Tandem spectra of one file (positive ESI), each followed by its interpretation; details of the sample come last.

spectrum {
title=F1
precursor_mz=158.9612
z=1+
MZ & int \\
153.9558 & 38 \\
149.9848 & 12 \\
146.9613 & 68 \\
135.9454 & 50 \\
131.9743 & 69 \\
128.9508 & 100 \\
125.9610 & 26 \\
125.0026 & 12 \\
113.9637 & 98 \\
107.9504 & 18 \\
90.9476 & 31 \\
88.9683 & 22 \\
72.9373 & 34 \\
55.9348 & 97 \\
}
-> Likely inorganic or metal-containing ion. Eluted at 501 s.

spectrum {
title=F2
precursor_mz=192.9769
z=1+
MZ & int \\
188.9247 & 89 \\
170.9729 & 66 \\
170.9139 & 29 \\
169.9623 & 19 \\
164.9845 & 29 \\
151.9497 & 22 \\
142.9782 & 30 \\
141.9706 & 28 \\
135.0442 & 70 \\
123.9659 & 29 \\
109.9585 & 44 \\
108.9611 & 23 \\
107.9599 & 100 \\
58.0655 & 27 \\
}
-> Likely inorganic or metal-containing ion. Eluted at 504 s.

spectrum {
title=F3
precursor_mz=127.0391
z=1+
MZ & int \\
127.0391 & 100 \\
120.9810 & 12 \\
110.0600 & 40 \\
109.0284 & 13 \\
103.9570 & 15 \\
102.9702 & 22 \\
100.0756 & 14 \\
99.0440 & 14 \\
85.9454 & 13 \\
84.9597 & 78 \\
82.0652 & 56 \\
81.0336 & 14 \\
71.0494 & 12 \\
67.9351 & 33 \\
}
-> Tentative composition C6H7O3+. This spectrum alone may not be enough to confirm it. Some main peaks are unassigned, so the spectrum may be mixed. Eluted at 503 s.

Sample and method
Organism: Mus musculus
Acquired on: Q-Exactive
Study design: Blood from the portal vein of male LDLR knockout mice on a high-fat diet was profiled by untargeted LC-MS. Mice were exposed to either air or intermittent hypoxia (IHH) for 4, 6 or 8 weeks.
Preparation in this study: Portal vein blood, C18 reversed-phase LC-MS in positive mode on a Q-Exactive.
Sample metadata: genotype: LDLR knockout; medium: high-fat diet; latitude and longitude as deposited: 32.84 N, 117.26 W; method: C18 reversed-phase, positive mode, Q-Exactive; treatment: air (control); time: 4 weeks; material: portal vein blood
Study: Mouse Blood Metabolites
